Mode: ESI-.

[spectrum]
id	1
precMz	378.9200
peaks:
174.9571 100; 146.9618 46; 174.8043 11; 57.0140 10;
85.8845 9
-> Reads as inorganic or metal-containing ion. RT 41.5 min. Collision energy 37.

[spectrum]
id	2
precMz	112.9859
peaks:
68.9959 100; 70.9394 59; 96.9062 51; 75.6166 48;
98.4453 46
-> C2F3O2-; most likely C2HF3O2 as [M-H]-. No structure assigned. Some main peaks are unassigned, so the spectrum may be mixed. RT 41.6 min. Collision energy 37.

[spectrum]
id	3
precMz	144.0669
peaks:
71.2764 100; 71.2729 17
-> The ion is C6H10NO3-. This scan alone may not settle the call. Some main peaks are unassigned, so the spectrum may be mixed. RT 41.4 min. Collision energy 37.

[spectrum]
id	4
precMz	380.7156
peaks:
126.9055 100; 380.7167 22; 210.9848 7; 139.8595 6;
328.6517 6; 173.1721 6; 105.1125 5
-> Reads as inorganic or metal-containing ion. RT 41.7 min. Collision energy 37.

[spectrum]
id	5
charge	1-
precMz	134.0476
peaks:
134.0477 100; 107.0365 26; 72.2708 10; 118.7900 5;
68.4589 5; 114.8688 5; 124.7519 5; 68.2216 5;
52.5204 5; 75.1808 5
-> The ion is C5H4N5-. This scan alone may not settle the call. RT 41.6 min. Collision energy 37.

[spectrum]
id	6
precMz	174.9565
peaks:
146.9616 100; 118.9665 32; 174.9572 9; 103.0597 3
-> Reads as inorganic or metal-containing ion. RT 41.5 min. Collision energy 37.

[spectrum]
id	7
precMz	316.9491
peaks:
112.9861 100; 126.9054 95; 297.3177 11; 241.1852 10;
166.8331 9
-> Reads as inorganic or metal-containing ion. The spectrum may be mixed. RT 41.5 min. Collision energy 37.

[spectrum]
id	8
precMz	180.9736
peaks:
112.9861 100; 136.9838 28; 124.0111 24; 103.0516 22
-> Reads as inorganic or metal-containing ion. RT 41.4 min. Collision energy 37.

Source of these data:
Source: Mus musculus
Instrument: Thermo Q Exactive Plus Orbitrap
Time: 60 min after glutamine
Treatment: 5 mM glutamine resupply after glutamine-free medium
Genotype: wild type
Material: primary hepatocytes
This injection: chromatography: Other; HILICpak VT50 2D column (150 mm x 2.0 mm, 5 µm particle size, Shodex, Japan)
Dataset: GLS2KO vs WT mouse hepatocytes
